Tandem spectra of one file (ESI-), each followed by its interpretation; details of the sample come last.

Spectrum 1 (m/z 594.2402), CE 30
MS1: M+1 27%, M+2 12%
514.2823 | 1000 [C26H44NO7S-]; 515.2868 | 65
Result: Ion C26H44NO10S2-, likely [M-H]- of C26H45NO10S2; structure open. Class: Steroids and steroid derivatives. Observed at 265 s.
Candidates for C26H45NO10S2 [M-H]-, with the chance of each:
- CC(CCC(=O)NCCS(=O)(=O)O)C1CCC2C3C(OS(=O)(=O)O)CC4CC(O)CCC4(C)C3CC(O)C12C 0.12
- CC(CCC(=O)NCCS(=O)(=O)O)C1CCC2C3C(OS(=O)(=O)O)C(O)C4CC(O)CCC4(C)C3CCC12C 0.10
- 3-Sulfocholyltaurine, CC(CCC(=O)NCCS(=O)(=O)O)C1CCC2C3C(O)CC4CC(OS(=O)(=O)O)CCC4(C)C3CC(O)C12C 0.10
- none of these 0.68

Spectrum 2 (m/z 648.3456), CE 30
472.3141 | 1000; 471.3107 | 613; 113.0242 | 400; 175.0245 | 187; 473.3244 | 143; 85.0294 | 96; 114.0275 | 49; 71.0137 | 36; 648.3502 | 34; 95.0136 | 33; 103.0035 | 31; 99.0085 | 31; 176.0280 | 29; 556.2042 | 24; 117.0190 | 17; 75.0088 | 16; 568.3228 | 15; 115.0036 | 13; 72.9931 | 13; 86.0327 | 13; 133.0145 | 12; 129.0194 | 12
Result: Ion C35H51O11-, likely [M-H]- of C35H52O11; structure open. The selected precursor is its M+1 isotope peak. Observed at 265 s.

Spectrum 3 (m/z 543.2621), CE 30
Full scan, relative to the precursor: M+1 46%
543.2609 | 1000 [C27H43O9S- (precursor)]; 407.2983 | 17; 96.9599 | 14 [HO4S-]; 406.2959 | 12; 463.3031 | 8; 497.3116 | 8; 297.1167 | 7 [C15H21O4S-]
Result: Ion C27H43O9S-, likely [M-H]- of C27H44O9S; structure open. This scan alone may not settle the call. Observed at 265 s.

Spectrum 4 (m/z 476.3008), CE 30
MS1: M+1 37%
476.3016 | 1000 [C27H42NO6- (precursor)]; 88.0403 | 66 [C3H6NO2-]; 52.9233 | 41; 408.2844 | 6; 52.9199 | 6
Result: Ion C27H42NO6-, likely [M-H]- of C27H43NO6; structure open. Class: Steroids and steroid derivatives. Observed at 265 s.
Candidates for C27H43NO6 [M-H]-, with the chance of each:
- CC(NC(=O)CCC(C)C1CCC2C3C(O)CC4CC(O)CCC4(C)C3CC(=O)C12C)C(=O)O (in silico) 0.09
- CC(CCC(=O)N(C)CC(=O)O)C1CCC2C3C(O)CC4CC(=O)CCC4(C)C3CC(O)C12C (in silico) 0.03
- CC(NC(=O)CCC(C)C1CCC2C3C(=O)C(O)C4CC(O)CCC4(C)C3CCC12C)C(=O)O (in silico) 0.03
- none of these 0.85

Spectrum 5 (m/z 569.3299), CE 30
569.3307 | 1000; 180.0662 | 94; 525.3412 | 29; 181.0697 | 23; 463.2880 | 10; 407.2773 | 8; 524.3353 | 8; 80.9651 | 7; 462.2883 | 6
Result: Ion C33H46NO7-, likely [M-H]- of C33H47NO7; structure open. Class: Steroids and steroid derivatives. The selected precursor is its M+1 isotope peak. Observed at 267 s.

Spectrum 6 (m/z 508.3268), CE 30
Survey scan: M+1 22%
464.3007 | 1000 [C26H42NO6-]; 74.0246 | 42 [C2H4NO2-]; 465.3039 | 39; 297.1182 | 36; 280.2357 | 31; 87.0087 | 31; 118.0509 | 21; 113.0245 | 15; 279.2323 | 14
Result: Likely Thr-CA, CC(O)C(NC(=O)CCC(C)C1CCC2C3C(O)CC4CC(O)CCC4(C)C3CC(O)C12C)C(=O)O or a close isomer (C28H47NO7, [M-H]-). Class: Steroids and steroid derivatives. Observed at 269 s.

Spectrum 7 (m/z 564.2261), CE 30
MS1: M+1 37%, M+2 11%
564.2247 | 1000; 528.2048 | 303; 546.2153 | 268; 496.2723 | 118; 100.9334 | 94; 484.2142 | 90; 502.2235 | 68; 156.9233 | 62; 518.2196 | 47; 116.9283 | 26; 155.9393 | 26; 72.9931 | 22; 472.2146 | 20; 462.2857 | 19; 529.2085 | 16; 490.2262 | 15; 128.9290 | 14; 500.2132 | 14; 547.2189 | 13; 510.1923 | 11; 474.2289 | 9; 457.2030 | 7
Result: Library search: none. Formula: undetermined. Neutral losses: H2O to 546.2153, 2 H2O to 528.2048, CH2O2 to 518.2196. Observed at 271 s.

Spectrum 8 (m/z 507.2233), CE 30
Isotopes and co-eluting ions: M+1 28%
113.0242 | 1000 [C5H5O3-]; 287.2011 | 690 [C19H27O2-]; 331.1909 | 403 [C20H27O4-]; 175.0245 | 368 [C6H7O6-]; 279.2325 | 283 [C18H31O2-]; 149.0605 | 253 [C9H9O2-]; 85.0294 | 244 [C4H5O2-]; 87.0086 | 228 [C3H3O3-]; 99.0087 | 140 [C4H3O3-]; 489.1996 | 140; 75.0087 | 138 [C2H3O3-]; 59.0137 | 118 [C2H3O2-]; 103.0035 | 91 [C3H3O4-]; 117.0191 | 84 [C4H5O4-]; 95.0138 | 78 [C5H3O2-]; 116.9283 | 78; 100.9335 | 69; 157.0142 | 67 [C6H5O5-]; 272.1780 | 64; 471.1846 | 62; 137.0240 | 58 [C7H5O3-]; 129.0191 | 56 [C5H5O4-]
Result: Tentative composition C26H35O10-. Observed at 273 s.

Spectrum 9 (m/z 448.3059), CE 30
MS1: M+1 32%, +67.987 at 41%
403.2472 | 1000 [C24H35O5-]; 448.3058 | 365 [C26H42NO5- (precursor)]; 74.0246 | 69 [C2H4NO2-]; 385.2374 | 49 [C24H33O4-]; 404.2509 | 33; 359.2630 | 28; 377.2678 | 20; 405.3023 | 19
Result: Tentatively Glycoursodeoxycholic acid, CC(CCC(=O)NCC(=O)O)C1CCC2C3C(O)CC4CC(O)CCC4(C)C3CCC12C or a related isomer (C26H43NO5, [M-H]-). Class: Steroids and steroid derivatives. Observed at 273 s.

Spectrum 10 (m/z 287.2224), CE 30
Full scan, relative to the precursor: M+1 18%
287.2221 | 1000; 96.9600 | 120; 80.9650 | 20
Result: Tentative composition C16H31O4-. Observed at 275 s.

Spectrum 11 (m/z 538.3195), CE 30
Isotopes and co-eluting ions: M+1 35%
538.3199 | 1000 [C29H48NO6S- (precursor)]; 148.0436 | 78 [C5H10NO2S-]; 490.3162 | 33 [C28H44NO6-]; 297.1190 | 10; 152.9956 | 9; 446.3284 | 8; 494.3310 | 5 [C28H48NO4S-]
Result: Likely Met-CA, CSCCC(NC(=O)CCC(C)C1CCC2C3C(O)CC4CC(O)CCC4(C)C3CC(O)C12C)C(=O)O or a close isomer (C29H49NO6S, [M-H]-). Class: Steroids and steroid derivatives. Observed at 276 s.

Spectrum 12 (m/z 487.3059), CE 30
487.3017 | 1000 [C29H43O6- (precursor)]; 425.3053 | 305 [C28H41O3-]; 443.3150 | 139 [C28H43O4-]; 96.9599 | 137
Result: Tentative composition C29H43O6-. The spectrum may be mixed. Observed at 276 s.
Candidates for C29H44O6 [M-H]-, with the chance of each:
- C=C(CCC(C)C1CCC2C3C(O)CC4C(C)C(O)CCC4(C)C3C(=O)C(=O)C12C)C(C)C(=O)O 0.13
- CC(=O)C1CCC2(C(=O)O)CCC3(C)C(CC(O)C4C5(C)CCC(=O)C(C)(C)C5CC(O)C43C)C12 0.04
- none of these 0.83

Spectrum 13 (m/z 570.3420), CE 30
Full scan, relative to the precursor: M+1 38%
570.3411 | 1000 [C33H48NO7- (precursor)]; 180.0662 | 90 [C9H10NO3-]; 526.3537 | 26 [C32H48NO5-]; 464.3007 | 11 [C26H42NO6-]
Result: Likely Tyr-CA, CC(CCC(=O)NC(Cc1ccc(O)cc1)C(=O)O)C1CCC2C3C(O)CC4CC(O)CCC4(C)C3CC(O)C12C or a close isomer (C33H49NO7, [M-H]-). Class: Steroids and steroid derivatives. Observed at 278 s.
Candidates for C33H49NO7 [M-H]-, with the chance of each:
- Tyr-CA, CC(CCC(=O)NC(Cc1ccc(O)cc1)C(=O)O)C1CCC2C3C(O)CC4CC(O)CCC4(C)C3CC(O)C12C 0.10
- Tyr-aMCA, CC(CCC(=O)NC(Cc1ccc(O)cc1)C(=O)O)C1CCC2C3C(O)C(O)C4CC(O)CCC4(C)C3CCC12C (in silico) 0.05
- CC(CCC(=O)NC(Cc1ccc(O)cc1)C(=O)O)C1C(O)CC2C3C(O)CC4CC(O)CCC4(C)C3CCC21C (in silico) 0.03
- none of these 0.82

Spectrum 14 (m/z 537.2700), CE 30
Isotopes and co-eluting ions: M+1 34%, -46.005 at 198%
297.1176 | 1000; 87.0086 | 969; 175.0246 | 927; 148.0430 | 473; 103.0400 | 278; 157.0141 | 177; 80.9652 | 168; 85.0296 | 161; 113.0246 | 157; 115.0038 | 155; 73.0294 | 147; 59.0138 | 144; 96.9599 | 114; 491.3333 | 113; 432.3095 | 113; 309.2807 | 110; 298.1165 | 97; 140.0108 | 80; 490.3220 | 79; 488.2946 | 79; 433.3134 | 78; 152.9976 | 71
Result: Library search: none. Formula: undetermined. Observed at 278 s.

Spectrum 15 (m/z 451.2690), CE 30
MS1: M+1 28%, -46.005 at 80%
407.2783 | 1000 [C24H39O5-]; 408.2823 | 35; 406.2664 | 16
Result: Tentative composition C25H39O7-. Class: Steroids and steroid derivatives. Observed at 279 s.

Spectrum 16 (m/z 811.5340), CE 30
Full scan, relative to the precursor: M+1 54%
405.2627 | 1000 [C24H37O5-]; 406.2659 | 211; 407.2711 | 75
Result: Tentative composition C48H75O10-. Class: Steroids and steroid derivatives. Observed at 279 s.

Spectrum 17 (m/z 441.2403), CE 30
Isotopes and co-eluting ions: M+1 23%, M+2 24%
405.2635 | 1000 [C24H37O5-]; 406.2666 | 28; 113.0245 | 22; 89.0245 | 15; 85.0292 | 14; 101.0242 | 13; 125.0335 | 11
Result: Ion C24H38ClO5-, likely [M+Cl]- of C24H38O5; structure open. Observed at 280 s.
Candidates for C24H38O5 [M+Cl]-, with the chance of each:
- 3-Dehydrocholic acid, CC(CCC(=O)O)C1CCC2C3C(O)CC4CC(=O)CCC4(C)C3CC(O)C12C 0.18
- none of these 0.82

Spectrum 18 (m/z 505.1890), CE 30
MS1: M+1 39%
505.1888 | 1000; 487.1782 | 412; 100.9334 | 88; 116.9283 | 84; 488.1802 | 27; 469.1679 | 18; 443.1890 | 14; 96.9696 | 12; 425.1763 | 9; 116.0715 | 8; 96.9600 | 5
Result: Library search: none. Ranked ion formulas (unconfirmed): C29H30ClN2O4-, score 0.24. Neutral losses: H2O to 487.1782. Observed at 280 s.

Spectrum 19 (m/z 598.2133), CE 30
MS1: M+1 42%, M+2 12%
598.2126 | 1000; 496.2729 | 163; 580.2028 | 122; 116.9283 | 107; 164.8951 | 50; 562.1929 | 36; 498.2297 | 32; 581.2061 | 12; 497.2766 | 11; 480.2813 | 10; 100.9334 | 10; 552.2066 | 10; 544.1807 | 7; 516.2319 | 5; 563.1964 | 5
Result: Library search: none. Formula: undetermined. Neutral losses: H2O to 580.2028, 2 H2O to 562.1929. Observed at 283 s.

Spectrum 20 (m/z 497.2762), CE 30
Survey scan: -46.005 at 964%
497.2757 | 1000 [C26H41O9- (precursor)]; 89.0243 | 8 [C3H5O3-]; 288.1435 | 6
Result: Tentative composition C26H41O9-. This ion alone may not settle the call. Observed at 283 s.

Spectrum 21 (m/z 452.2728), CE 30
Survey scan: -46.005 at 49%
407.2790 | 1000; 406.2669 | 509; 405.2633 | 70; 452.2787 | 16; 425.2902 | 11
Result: Composition C25H39O7-; not identified further. Class: Steroids and steroid derivatives. The selected precursor is its M+1 isotope peak. Observed at 284 s.

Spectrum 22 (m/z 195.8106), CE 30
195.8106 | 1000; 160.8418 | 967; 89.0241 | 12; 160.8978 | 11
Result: Likely inorganic or metal-containing ion. This scan alone may not settle the call. Observed at 284 s.

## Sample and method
Species: Mus musculus
MS platform: Thermo Orbitrap Exploris 120
This injection: time: 8 weeks; strain: C57BL/6J; dose: 0 mg/kg; treatment: saline control (gavage); extract: 80% methanol-water; material: ileal contents
Data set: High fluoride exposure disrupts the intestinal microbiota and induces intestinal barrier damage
